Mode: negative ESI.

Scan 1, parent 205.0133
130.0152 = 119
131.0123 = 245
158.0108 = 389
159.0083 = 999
Ion formula probably C10H5O5-. This ion alone may not settle the call. Confidence 0.57. Observed at 645 s. Energy setting: 30.

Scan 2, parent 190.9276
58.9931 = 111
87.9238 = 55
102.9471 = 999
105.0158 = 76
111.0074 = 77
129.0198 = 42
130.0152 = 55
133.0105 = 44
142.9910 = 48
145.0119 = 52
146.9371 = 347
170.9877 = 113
Reads as inorganic or metal-containing ion. Confidence 0.80. Observed at 647 s. Energy setting: 30.

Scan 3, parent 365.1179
114.0366 = 363 C5H8NS-
117.0330 = 66 C8H5O-
132.0108 = 87 C4H6NO2S-
137.0704 = 69 C7H9N2O-
149.0598 = 309 C9H9O2-
169.0969 = 999 C8H13N2O2-
174.0548 = 171 C10H8NO2-
200.9969 = 67
211.1243 = 84
221.0019 = 197
241.0095 = 165
255.1127 = 390
261.0156 = 92
287.1405 = 211
Tentatively COC(=O)C(NC(=O)Cc1ccccc1)C1NC(C(=O)O)C(C)(C)S1 (C17H22N2O5S, [M-H]-). Class: Carboxylic acids and derivatives. Confidence 0.54. Observed at 648 s. Energy setting: 30.
Ranked candidates for C17H22N2O5S [M-H]-: COC(=O)C(NC(=O)Cc1ccccc1)C1NC(C(=O)O)C(C)(C)S1 54%; COC(=O)C(=CNC(C(=O)O)C(C)(C)S)NC(=O)Cc1ccccc1 6%; not listed 40%

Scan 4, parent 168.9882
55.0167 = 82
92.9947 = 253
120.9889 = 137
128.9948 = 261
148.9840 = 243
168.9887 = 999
Reads as inorganic or metal-containing ion. A better scan would help confirm this. Confidence 0.78. Observed at 651 s. Energy setting: 30.

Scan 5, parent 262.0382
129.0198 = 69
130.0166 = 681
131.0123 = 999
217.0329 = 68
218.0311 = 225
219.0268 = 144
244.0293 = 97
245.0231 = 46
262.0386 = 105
Reads as metal adduct ion. Confidence 0.60. Observed at 654 s. Energy setting: 30.

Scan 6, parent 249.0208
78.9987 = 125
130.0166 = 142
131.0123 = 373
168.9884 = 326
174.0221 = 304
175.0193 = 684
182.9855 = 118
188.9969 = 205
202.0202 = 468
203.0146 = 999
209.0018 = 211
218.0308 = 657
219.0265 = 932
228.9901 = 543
Mass differences fit CH2O2 to 203.0146, C2H2O3 to 175.0193. No confident formula. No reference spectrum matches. Observed at 654 s. Energy setting: 30.

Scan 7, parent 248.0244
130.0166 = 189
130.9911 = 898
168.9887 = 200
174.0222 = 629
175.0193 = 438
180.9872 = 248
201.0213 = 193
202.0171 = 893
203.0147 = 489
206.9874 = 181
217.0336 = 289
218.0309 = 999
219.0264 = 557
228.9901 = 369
Mass differences fit CH2O2 to 202.0171, C2H2O3 to 174.0222. No confident formula. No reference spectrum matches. Observed at 654 s. Energy setting: 30.

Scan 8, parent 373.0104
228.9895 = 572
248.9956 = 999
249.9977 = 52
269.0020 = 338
Reads as metal adduct ion. Confidence 0.55. Observed at 655 s. Energy setting: 30.

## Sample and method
Sample origin: Homo sapiens
Mass spectrometer: Agilent 6545 QTOF
Sample: strain: MDA-MB-231; extract: 80% methanol; genotype: control (empty vector); material: breast cancer cells; chromatography: Reversed phase; Agilent InfityLab Poroshell 120 SB-C18 (100 x 2.1mm, 2.7um)
Data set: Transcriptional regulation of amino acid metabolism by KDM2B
